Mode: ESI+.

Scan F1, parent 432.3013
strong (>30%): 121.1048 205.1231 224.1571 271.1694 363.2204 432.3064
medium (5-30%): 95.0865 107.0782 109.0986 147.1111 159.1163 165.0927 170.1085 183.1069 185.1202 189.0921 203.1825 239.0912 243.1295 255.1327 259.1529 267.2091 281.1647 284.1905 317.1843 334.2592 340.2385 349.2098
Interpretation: Small ions: 147.1111 C6H15N2O2+, 95.0865 C7H11+. It comes off at 8.4 min.

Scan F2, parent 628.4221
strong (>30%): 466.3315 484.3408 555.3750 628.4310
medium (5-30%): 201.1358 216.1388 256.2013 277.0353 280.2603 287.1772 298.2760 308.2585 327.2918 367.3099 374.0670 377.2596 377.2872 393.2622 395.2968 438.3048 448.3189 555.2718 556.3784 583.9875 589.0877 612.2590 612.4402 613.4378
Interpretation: Ranked ion formulas (unconfirmed): C37H58NO7+, score 0.08. It comes off at 5.8 min.

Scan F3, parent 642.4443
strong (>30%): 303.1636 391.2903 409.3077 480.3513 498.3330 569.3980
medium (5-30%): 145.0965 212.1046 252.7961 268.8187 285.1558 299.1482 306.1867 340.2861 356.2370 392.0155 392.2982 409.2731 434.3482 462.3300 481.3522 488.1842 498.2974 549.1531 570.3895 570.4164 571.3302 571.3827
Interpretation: Ranked ion formulas (unconfirmed): C35H65NO7P+, score 0.08. It comes off at 6.2 min.

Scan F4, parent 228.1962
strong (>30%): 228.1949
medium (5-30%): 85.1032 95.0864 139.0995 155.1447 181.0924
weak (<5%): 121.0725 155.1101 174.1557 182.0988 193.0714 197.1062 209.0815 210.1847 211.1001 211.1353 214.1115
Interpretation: Small ions: 155.1447 C10H19O+, 95.0864 C7H11+. It comes off at 5.1 min.

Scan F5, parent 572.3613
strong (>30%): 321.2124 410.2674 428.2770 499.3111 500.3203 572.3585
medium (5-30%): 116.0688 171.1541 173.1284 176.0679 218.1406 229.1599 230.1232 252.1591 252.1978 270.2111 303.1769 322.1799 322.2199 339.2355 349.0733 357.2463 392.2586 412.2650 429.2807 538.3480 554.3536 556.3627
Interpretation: Ranked ion formulas (unconfirmed): C33H50NO7+, score 0.38. Precursor loses H2O to 554.3536. Small ions: 116.0688 C5H10NO2+. It comes off at 4.7 min.

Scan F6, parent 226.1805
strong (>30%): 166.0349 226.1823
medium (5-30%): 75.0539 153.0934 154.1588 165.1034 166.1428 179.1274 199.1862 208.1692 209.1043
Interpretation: Precursor loses H2O to 208.1692. Small ions: 154.1588 C10H20N+. It comes off at 4.6 min.

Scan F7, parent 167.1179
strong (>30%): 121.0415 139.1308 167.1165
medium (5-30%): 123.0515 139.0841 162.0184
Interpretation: Best ion formula, uncertain: C9H15N2O+. It comes off at 5.5 min.

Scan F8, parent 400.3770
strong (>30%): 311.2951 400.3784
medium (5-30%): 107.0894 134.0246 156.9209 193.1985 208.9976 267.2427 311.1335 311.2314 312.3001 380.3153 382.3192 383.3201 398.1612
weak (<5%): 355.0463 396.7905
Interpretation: Best ion formula, uncertain: C24H50NO3+. (p = 0.73). It comes off at 7.1 min.

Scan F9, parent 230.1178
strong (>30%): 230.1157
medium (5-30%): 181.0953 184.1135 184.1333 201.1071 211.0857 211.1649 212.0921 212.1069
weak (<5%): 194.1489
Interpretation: Precursor loses H2O to 212.1069, CH2O2 to 184.1135. It comes off at 4.3 min.

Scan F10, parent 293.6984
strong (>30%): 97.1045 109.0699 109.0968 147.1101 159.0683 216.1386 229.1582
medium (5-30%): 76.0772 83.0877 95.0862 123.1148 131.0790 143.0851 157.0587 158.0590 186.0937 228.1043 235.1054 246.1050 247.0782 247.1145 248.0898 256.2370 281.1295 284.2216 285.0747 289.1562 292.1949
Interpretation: Small ions: 76.0772 C3H10NO+. It comes off at 5.0 min.

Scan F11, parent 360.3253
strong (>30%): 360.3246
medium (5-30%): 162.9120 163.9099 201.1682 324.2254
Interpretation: Best ion formula, uncertain: C22H43NNaO+. This ion alone may not settle the call. It comes off at 8.4 min.

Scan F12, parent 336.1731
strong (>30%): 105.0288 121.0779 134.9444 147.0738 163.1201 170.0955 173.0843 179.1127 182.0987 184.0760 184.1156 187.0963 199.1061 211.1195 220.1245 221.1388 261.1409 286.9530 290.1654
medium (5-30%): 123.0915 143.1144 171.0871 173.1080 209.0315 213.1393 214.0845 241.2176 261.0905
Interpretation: Precursor loses CH2O2 to 290.1654, C2H5NO2 to 261.1409. It comes off at 4.5 min.

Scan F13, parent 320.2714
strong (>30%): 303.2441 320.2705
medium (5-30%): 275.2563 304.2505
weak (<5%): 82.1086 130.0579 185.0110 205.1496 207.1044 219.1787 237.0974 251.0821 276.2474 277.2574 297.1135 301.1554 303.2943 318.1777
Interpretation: C19H34N3O+; most likely C19H33N3O as [M+H]+. No structure assigned. This scan alone may not settle the call. (p = 0.86). It comes off at 5.2 min.
Ranked candidates for C19H33N3O [M+H]+: CC(C)CC(CCN(C(C)C)C(C)C)(C(N)=O)c1ccccn1 (0.18); 3-tetradecylpyrazine-2-carboxamide, CCCCCCCCCCCCCCc1nccnc1C(N)=O (0.05); something else (0.77)

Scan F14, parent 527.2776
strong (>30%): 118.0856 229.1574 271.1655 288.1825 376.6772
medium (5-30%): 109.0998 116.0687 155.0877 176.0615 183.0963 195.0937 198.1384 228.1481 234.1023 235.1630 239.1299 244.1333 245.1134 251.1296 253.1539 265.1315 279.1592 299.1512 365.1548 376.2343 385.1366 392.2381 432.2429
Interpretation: Small ions: 118.0856 C5H12NO2+, 116.0687 C5H10NO2+. It comes off at 4.4 min.

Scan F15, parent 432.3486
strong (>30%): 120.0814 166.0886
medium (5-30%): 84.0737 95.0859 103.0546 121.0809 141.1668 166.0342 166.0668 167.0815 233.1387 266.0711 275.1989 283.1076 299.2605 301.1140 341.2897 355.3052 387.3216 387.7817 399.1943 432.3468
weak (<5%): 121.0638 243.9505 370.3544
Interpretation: Composition C27H46NO3+; not identified further. (p = 0.91). It comes off at 8.1 min.

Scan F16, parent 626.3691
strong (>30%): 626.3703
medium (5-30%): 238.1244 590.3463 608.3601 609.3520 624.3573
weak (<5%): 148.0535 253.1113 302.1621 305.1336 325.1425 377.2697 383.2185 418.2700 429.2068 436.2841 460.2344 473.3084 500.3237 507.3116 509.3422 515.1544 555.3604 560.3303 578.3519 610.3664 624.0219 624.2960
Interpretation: Precursor loses H2O to 608.3601, 2 H2O to 590.3463. It comes off at 4.9 min.

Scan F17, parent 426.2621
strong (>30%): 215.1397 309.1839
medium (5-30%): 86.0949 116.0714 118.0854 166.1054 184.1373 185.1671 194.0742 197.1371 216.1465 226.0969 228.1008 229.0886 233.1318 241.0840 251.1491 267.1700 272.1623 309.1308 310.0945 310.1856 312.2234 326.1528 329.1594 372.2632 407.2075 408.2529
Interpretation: Small ions: 118.0854 C5H12NO2+, 116.0714 C5H10NO2+, 86.0949 C5H12N+. It comes off at 4.4 min.

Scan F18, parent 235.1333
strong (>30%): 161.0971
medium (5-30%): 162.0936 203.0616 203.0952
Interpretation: Best ion formula, uncertain: C14H19O3+. This scan alone may not settle the call. (p = 0.79). It comes off at 5.7 min.

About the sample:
Organism: Staphylococcus succinus
MS platform: maXis
Study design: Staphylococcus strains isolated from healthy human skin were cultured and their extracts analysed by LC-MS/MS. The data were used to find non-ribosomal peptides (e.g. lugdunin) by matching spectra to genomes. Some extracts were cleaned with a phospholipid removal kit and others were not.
Medium: Tryptic Soy Broth
Extract: methanol
Material: bacterial culture supernatant extract
Setting: healthy human skin isolate
Data set: Staphylococcus healthy skin isolates
